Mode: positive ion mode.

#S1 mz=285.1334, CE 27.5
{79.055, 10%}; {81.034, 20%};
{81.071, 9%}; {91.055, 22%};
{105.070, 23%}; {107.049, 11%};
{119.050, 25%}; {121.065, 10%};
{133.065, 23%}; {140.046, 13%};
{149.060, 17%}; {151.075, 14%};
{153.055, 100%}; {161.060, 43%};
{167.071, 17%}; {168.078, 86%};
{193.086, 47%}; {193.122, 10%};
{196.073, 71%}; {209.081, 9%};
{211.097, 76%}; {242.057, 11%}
Likely formula C14H20O6 ([M+H]+, ion C14H21O6+).
Assigned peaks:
  79.055 = C6H7+
  81.034 = C5H5O+
  81.071 = C6H9+
  91.055 = C7H7+
  105.070 = C8H9+
  107.049 = C7H7O+
  119.050 = C8H7O+
  121.065 = C8H9O+
  133.065 = C9H9O+
  140.046 = C7H8O3+•
  149.060 = C9H9O2+
  151.075 = C9H11O2+
  153.055 = C8H9O3+
  167.071 = C9H11O3+
  168.078 = C9H12O3+•
  193.086 = C11H13O3+ loss of C3H8O3
  193.122 = C12H17O2+ loss of C2H4O4
  196.073 = C10H12O4+•
  209.081 = C11H13O4+ loss of C3H8O2
  211.097 = C11H15O4+ loss of C3H6O2

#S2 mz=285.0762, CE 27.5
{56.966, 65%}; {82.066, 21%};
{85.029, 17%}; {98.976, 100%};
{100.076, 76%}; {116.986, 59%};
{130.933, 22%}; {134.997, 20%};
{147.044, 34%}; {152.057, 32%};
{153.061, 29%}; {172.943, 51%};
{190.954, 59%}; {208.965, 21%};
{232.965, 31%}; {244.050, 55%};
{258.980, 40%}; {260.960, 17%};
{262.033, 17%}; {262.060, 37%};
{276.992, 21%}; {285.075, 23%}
Small ions: 100.076 C5H10NO+.

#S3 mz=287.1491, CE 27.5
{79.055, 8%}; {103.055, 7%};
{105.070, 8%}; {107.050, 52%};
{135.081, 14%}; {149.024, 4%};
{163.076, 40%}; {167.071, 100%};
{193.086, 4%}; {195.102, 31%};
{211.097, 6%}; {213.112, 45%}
[M+H]+ of C14H22O6; best candidate, uncertain: COc1cc(CCCO)cc(OC)c1OC(CO)CO.
Assigned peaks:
  79.055 = C6H7+
  103.055 = C8H7+
  105.070 = C8H9+
  107.050 = C7H7O+
  135.081 = C9H11O+
  149.024 = C8H5O3+
  167.071 = C9H11O3+
  193.086 = C11H13O3+ loss of C3H10O3
  195.102 = C11H15O3+ loss of C3H8O3
  211.097 = C11H15O4+ loss of C3H8O2
  213.112 = C11H17O4+ loss of C3H6O2
Candidates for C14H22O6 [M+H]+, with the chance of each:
  COc1cc(CCCO)cc(OC)c1OC(CO)CO 66%
  none of these 34%

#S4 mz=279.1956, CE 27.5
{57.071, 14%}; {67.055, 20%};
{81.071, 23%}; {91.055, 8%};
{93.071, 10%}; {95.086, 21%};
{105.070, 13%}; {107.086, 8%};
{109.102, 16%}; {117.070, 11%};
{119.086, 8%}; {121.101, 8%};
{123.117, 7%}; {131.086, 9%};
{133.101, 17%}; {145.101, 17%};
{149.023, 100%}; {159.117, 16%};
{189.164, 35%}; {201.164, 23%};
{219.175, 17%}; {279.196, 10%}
Composition C17H27O3+; not identified further.
Assigned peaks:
  57.071 = C4H9+
  67.055 = C5H7+
  81.071 = C6H9+
  91.055 = C7H7+
  93.071 = C7H9+
  95.086 = C7H11+
  105.070 = C8H9+
  107.086 = C8H11+
  109.102 = C8H13+
  117.070 = C9H9+
  119.086 = C9H11+
  121.101 = C9H13+
  123.117 = C9H15+
  131.086 = C10H11+
  133.101 = C10H13+
  145.101 = C11H13+
  159.117 = C12H15+
  189.164 = C14H21+ loss of C3H6O3
  201.164 = C15H21+ loss of C2H6O3
  219.175 = C15H23O+ loss of C2H4O2
  279.196 = precursor

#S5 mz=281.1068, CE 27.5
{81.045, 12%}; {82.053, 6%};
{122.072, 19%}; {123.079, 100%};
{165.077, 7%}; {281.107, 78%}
[M+H]+ of C12H16N4O2S; best candidate, uncertain: Cc1ncc(Cn2c(C)c(CCO)sc2=O)c(N)n1.
Assigned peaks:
  81.045 = C4H5N2+
  122.072 = C6H8N3+
  123.079 = C6H9N3+•
  165.077 = C7H9N4O+
  281.107 = precursor
Candidates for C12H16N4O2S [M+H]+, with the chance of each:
  Cc1ncc(Cn2c(C)c(CCO)sc2=O)c(N)n1 66%
  none of these 34%

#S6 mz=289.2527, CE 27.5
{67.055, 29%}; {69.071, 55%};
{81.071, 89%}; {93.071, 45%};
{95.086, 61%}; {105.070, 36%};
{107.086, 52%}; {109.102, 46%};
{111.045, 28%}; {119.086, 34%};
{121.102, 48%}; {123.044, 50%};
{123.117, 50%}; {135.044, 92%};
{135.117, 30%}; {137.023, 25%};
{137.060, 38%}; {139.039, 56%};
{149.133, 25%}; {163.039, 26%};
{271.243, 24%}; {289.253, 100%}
Composition C20H33O+; not identified further.
Assigned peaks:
  67.055 = C5H7+
  69.071 = C5H9+
  81.071 = C6H9+
  93.071 = C7H9+
  95.086 = C7H11+
  105.070 = C8H9+
  107.086 = C8H11+
  109.102 = C8H13+
  119.086 = C9H11+
  121.102 = C9H13+
  123.117 = C9H15+
  135.117 = C10H15+
  149.133 = C11H17+
  271.243 = C20H31+ loss of H2O
  289.253 = precursor

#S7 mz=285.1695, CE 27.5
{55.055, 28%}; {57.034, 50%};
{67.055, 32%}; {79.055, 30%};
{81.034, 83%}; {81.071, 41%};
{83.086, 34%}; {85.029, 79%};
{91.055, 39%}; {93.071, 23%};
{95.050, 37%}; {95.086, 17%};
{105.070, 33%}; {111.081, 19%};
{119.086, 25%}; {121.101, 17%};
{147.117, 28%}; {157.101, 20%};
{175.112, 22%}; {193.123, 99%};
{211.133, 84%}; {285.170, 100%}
Likely formula C15H24O5 ([M+H]+, ion C15H25O5+).
Assigned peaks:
  55.055 = C4H7+
  57.034 = C3H5O+
  67.055 = C5H7+
  79.055 = C6H7+
  81.034 = C5H5O+
  81.071 = C6H9+
  83.086 = C6H11+
  85.029 = C4H5O2+
  91.055 = C7H7+
  93.071 = C7H9+
  95.050 = C6H7O+
  95.086 = C7H11+
  105.070 = C8H9+
  111.081 = C7H11O+
  119.086 = C9H11+
  121.101 = C9H13+
  147.117 = C11H15+
  157.101 = C12H13+
  175.112 = C12H15O+
  193.123 = C12H17O2+ loss of C3H8O3
  211.133 = C12H19O3+ loss of C3H6O2
  285.170 = precursor
Candidates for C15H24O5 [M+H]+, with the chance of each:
  O=C(CCCCCCCc1ccco1)OCC(O)CO (in silico) 11%
  CCC=CCC1C(=O)CCC1CC(=O)OCC(O)CO 10%
  none of these 79%

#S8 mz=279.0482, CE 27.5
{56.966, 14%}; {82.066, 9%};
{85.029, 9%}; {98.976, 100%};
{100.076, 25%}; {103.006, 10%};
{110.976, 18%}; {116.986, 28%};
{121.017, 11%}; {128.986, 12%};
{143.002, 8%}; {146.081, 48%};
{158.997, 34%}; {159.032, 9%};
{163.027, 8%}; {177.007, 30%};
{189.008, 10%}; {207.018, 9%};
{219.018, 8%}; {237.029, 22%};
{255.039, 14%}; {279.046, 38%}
Likely calcium adduct ion: CaC5H16N2O7Na+.

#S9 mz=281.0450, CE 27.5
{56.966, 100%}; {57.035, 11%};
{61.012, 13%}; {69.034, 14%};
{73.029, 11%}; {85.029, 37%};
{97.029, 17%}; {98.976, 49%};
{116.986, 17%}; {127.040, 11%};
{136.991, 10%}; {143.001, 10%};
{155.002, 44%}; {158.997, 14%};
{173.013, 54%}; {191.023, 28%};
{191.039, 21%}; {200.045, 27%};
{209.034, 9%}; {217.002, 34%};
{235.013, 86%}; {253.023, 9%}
Small ions: 127.040 C6H7O3+, 97.029 C5H5O2+.

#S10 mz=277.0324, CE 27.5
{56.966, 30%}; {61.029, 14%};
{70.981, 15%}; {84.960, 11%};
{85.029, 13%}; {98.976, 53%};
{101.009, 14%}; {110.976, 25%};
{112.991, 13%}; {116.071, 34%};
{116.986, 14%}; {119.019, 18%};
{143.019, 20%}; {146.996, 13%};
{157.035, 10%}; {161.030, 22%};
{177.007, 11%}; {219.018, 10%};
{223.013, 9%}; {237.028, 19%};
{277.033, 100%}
Likely calcium adduct ion: CaC5H14N2O7Na+.

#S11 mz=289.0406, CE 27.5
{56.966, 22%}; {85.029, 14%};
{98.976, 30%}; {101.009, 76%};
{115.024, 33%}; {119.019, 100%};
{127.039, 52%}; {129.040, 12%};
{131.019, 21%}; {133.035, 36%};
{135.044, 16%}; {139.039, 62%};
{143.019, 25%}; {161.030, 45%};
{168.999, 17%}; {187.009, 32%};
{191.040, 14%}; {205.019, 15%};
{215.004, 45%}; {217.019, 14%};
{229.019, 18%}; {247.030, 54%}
Precursor loses C2H2O to 247.030, C2H4O2 to 229.019. Small ions: 85.029 C4H5O2+.

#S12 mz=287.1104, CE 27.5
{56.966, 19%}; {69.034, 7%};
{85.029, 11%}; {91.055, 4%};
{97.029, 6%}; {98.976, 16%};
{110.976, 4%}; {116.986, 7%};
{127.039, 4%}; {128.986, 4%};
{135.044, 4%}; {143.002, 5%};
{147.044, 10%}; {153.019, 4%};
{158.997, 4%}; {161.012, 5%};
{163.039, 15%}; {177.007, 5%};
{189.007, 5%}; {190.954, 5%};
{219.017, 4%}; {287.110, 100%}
Small ions: 97.029 C5H5O2+, 91.055 C7H7+. Commonly read as 91.055 (benzyl or tropylium), though other structures fit.

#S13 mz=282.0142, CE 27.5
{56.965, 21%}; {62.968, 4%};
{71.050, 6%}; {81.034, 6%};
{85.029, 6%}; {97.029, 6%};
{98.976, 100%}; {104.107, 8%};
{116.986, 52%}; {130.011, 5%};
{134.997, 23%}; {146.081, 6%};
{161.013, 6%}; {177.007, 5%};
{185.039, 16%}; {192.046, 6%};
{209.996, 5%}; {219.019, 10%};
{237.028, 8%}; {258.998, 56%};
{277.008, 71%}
Likely calcium adduct ion: CaC6H12NO9+.

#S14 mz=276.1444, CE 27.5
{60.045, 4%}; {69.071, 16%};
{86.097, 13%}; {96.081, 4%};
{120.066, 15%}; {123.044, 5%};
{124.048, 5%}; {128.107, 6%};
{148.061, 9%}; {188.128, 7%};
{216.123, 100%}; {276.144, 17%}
Likely formula C12H21NO6 ([M+H]+, ion C12H22NO6+).
Assigned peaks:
  60.045 = C2H6NO+
  69.071 = C5H9+
  86.097 = C5H12N+
  96.081 = C6H10N+
  120.066 = C4H10NO3+
  123.044 = C7H7O2+
  128.107 = C7H14NO+
  148.061 = C5H10NO4+
  188.128 = C9H18NO3+ loss of C3H4O3
  216.123 = C10H18NO4+ loss of C2H4O2
  276.144 = precursor

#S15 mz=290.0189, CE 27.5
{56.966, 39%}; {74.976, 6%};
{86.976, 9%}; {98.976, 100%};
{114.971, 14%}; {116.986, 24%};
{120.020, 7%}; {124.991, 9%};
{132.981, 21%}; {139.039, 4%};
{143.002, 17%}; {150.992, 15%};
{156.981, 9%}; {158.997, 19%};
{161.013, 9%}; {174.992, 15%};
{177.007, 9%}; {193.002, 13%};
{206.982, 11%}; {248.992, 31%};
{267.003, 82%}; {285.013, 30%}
Likely calcium adduct ion: CaC8H12NO8+.

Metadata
Organism listed for the study: Biancaea decapetala
Instrument: Q Exactive
Data set: Reference metabolome of Biancaea decapetala, several tissues, redundant spectra removed
